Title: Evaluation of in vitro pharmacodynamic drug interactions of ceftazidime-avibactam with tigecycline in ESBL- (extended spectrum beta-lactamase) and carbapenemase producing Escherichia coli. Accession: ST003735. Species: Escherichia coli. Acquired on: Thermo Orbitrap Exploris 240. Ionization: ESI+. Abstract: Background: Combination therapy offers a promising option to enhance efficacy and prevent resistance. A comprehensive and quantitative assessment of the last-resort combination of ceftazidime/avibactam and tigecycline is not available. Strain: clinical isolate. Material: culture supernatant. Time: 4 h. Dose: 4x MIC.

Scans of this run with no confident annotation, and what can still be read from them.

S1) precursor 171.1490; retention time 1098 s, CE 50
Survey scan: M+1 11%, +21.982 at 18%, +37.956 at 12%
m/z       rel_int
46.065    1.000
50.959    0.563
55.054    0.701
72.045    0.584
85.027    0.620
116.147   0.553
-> Likely formula C9H18N2O ([M+H]+, ion C9H19N2O+). Confidence 0.81.
Annotated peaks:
- 46.065 = C2H8N+
- 55.054 = C4H7+
- 72.045 = C3H6NO+ loss of C6H13N
Structure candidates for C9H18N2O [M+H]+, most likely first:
- 1-Cyclohexyl-3-ethylurea, CCNC(=O)NC1CCCCC1 0.11
- none of these 0.89

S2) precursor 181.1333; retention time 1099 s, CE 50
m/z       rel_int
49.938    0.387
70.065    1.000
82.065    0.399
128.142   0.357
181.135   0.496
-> Likely formula C10H16N2O ([M+H]+, ion C10H17N2O+). Confidence 0.80. The spectrum may be mixed.
Annotated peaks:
- 70.065 = C4H8N+
- 82.065 = C5H8N+ loss of C5H9NO
- 181.135 = C10H17N2O+ precursor

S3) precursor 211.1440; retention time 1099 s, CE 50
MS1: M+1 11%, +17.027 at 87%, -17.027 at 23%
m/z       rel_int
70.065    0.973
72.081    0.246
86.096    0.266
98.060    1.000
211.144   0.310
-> Likely formula C11H18N2O2 ([M+H]+, ion C11H19N2O2+). Class: Carboxylic acids and derivatives. Confidence 0.86.
Annotated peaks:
- 70.065 = C4H8N+
- 72.081 = C4H10N+
- 86.096 = C5H12N+
- 98.060 = C5H8NO+
- 211.144 = C11H19N2O2+ precursor
Structure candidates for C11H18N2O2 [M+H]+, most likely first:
- Cyclo(proline-leucine), CC(C)CC1NC(=O)C2CCCN2C1=O 0.28
- none of these 0.72

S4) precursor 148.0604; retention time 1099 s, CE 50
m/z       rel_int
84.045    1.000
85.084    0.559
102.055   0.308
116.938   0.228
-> Likely formula C5H9NO4 ([M+H]+, ion C5H10NO4+). Confidence 0.87. The spectrum may be mixed.
Annotated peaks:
- 84.045 = C4H6NO+ loss of CH2O2 + H2O
- 102.055 = C4H8NO2+ loss of CH2O2
Structure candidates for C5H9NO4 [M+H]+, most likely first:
- glutamic acid, NC(CCC(=O)O)C(=O)O 0.30
- threo-beta-Methylaspartic acid, CC(C(=O)O)C(N)C(=O)O 0.20
- 4-Hydroxyglutamate semialdehyde, NC(CC(O)C=O)C(=O)O 0.03
- none of these 0.47

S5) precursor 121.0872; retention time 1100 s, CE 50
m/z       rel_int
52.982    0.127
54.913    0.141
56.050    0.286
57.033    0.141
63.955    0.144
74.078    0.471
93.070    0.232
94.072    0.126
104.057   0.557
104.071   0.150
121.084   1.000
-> By mass alone: 56.050 C3H6N+. The spectrum may be mixed.

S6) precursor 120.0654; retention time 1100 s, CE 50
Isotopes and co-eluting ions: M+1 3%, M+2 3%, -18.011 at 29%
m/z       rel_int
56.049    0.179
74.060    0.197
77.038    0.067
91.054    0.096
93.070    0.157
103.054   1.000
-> Ion formula C4H10NO3+; adduct and structure open.

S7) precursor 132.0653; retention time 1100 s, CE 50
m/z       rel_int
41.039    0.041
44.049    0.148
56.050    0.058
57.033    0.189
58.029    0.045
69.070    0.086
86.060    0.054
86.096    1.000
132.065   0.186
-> Ion formula C5H10NO3+; adduct and structure open. Much of the strong signal is not assigned to this ion. The spectrum may be mixed.

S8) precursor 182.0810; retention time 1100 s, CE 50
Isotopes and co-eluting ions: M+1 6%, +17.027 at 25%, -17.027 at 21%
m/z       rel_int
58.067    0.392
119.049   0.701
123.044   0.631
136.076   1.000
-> [M+H]+ of C9H11NO3; a weak lead is Tyrosine, NC(Cc1ccc(O)cc1)C(=O)O or something close to it. Confidence 0.53.
Annotated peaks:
- 119.049 = C8H7O+ loss of CH5NO2
- 123.044 = C7H7O2+ loss of C2H5NO
- 136.076 = C8H10NO+ loss of CH2O2
Structure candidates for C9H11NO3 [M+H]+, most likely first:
- o-Tyrosine, NC(Cc1ccccc1O)C(=O)O 0.30
- Tyrosine, NC(Cc1ccc(O)cc1)C(=O)O 0.22
- 3-Hydroxyphenylalanine, NC(Cc1cccc(O)c1)C(=O)O 0.04
- none of these 0.44

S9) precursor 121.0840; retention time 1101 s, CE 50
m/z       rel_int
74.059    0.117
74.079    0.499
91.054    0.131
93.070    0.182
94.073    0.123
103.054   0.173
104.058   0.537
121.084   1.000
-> Ion formula C8H10N+; adduct and structure open. The selected precursor is its M+1 isotope peak. The spectrum may be mixed.

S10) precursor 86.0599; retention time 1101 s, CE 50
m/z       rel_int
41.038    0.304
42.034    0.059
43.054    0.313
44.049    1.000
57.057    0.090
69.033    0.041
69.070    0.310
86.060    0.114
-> Likely formula C4H7NO ([M+H]+, ion C4H8NO+). Confidence 0.90. The spectrum may be mixed.
Annotated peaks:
- 41.038 = C3H5+ loss of CH3NO
- 42.034 = C2H4N+ loss of C2H4O
- 43.054 = C3H7+ loss of HNCO
- 44.049 = C2H6N+ loss of C2H2O
- 69.033 = C4H5O+ loss of NH3
- 86.060 = C4H8NO+ precursor
Structure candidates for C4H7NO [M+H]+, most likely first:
- pyrrolidin-3-one, O=C1CCNC1 0.10
- 2-methylazetidin-3-one, CC1NCC1=O 0.03
- none of these 0.87

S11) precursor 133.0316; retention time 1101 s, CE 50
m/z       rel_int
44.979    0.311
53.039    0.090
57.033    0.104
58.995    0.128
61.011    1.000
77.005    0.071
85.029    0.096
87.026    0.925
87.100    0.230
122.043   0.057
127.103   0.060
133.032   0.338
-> Likely formula C5H8O2S ([M+H]+, ion C5H9O2S+). Confidence 0.73. The spectrum may be mixed.
Annotated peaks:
- 44.979 = CHS+ loss of C4H8O2
- 53.039 = C4H5+ loss of CH4O2S
- 57.033 = C3H5O+ loss of C2H4OS
- 58.995 = C2H3S+ loss of C3H6O2
- 61.011 = C2H5S+ loss of C3H4O2
- 77.005 = C2H5OS+ loss of C3H4O
- 85.029 = C4H5O2+ loss of CH4S
- 87.026 = C4H7S+ loss of CH2O2
- 133.032 = C5H9O2S+ precursor
Structure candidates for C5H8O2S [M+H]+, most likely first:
- 3-methylsulfanyloxolan-2-one, CSC1CCOC1=O 0.19
- none of these 0.81

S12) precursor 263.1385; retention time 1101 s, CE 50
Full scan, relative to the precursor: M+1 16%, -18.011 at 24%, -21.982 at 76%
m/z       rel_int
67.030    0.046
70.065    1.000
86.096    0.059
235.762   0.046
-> Ion formula probably C14H19N2O3+. Confidence 0.51.
Annotated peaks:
- 67.030 = C3H3N2+
- 70.065 = C4H8N+
- 86.096 = C5H12N+
Structure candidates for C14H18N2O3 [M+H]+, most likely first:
- Prolylyphenylalanine, O=C(O)C(Cc1ccccc1)NC(=O)C1CCCN1 0.28
- none of these 0.72

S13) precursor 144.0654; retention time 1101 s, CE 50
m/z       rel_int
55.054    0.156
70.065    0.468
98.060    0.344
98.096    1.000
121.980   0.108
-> Likely formula C6H9NO3 ([M+H]+, ion C6H10NO3+). The spectrum may be mixed.

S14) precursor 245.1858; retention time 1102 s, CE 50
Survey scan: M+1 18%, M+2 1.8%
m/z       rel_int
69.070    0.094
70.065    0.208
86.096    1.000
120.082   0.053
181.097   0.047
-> [M+H]+ of C12H24N2O3; a weak lead is H-Leu-Ile-OH, CCC(C)C(NC(=O)C(N)CC(C)C)C(=O)O or something close to it. Class: Carboxylic acids and derivatives. Confidence 0.58.
Annotated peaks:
- 69.070 = C5H9+
- 70.065 = C4H8N+
- 86.096 = C5H12N+
- 120.082 = C8H10N+

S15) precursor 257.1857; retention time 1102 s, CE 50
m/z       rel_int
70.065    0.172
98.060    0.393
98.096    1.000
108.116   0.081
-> Ion formula probably C13H25N2O3+. Confidence 0.83. The spectrum may be mixed.
Annotated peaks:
- 70.065 = C4H8N+
- 98.060 = C5H8NO+
- 98.096 = C6H12N+

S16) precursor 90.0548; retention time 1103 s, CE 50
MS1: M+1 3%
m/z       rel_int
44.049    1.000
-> [M+H]+ of C3H7NO2; best candidate, uncertain: Alanine, CC(N)C(=O)O. Confidence 0.51.
Annotated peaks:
- 44.049 = C2H6N+ loss of CH2O2
Structure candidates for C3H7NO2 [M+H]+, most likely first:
- Alanine, CC(N)C(=O)O 0.51
- Sarcosine, CNCC(=O)O 0.13
- none of these 0.36

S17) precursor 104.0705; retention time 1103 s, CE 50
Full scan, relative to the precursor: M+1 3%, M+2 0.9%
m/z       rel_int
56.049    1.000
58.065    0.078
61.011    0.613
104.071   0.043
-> Likely formula C4H9NO2 ([M+H]+, ion C4H10NO2+). Confidence 0.86.
Annotated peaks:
- 56.049 = C3H6N+ loss of CH4O2
- 58.065 = C3H8N+ loss of CH2O2
- 104.071 = C4H10NO2+ precursor
Structure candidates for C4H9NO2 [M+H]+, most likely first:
- (3-aminooxetan-3-yl)methanol, NC1(CO)COC1 0.11
- none of these 0.89

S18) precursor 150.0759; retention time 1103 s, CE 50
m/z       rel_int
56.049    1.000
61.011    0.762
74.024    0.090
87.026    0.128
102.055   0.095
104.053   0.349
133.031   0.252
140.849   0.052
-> Likely formula C5H11NO4 ([M+H]+, ion C5H12NO4+). Much of the strong signal is not assigned to this ion. The spectrum may be mixed.

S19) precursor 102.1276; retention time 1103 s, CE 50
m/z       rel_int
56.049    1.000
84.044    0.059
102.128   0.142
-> Ion formula C6H16N+; adduct and structure open. The spectrum may be mixed.

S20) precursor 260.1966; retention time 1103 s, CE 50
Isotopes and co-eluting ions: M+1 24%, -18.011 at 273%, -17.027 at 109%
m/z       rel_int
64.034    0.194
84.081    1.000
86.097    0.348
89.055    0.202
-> Likely H-Lys-Leu-OH, CC(C)CC(NC(=O)C(N)CCCCN)C(=O)O or a close isomer (C12H25N3O3, [M+H]+). Class: Carboxylic acids and derivatives. Confidence 0.72.
Annotated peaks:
- 84.081 = C5H10N+
- 86.097 = C5H12N+
Structure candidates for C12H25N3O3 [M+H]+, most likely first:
- H-Lys-Leu-OH, CC(C)CC(NC(=O)C(N)CCCCN)C(=O)O 0.27
- none of these 0.73

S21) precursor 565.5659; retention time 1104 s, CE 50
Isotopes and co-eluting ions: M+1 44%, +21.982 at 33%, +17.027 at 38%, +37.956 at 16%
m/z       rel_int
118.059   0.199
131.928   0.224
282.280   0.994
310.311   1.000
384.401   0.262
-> Ion formula C36H73N2O2+; adduct and structure open.

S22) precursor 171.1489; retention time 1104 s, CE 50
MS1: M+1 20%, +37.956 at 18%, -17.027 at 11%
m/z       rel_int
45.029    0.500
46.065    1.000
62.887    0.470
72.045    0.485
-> Likely formula C9H18N2O ([M+H]+, ion C9H19N2O+). Confidence 0.72.
Annotated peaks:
- 46.065 = C2H8N+
- 72.045 = C3H6NO+ loss of C6H13N
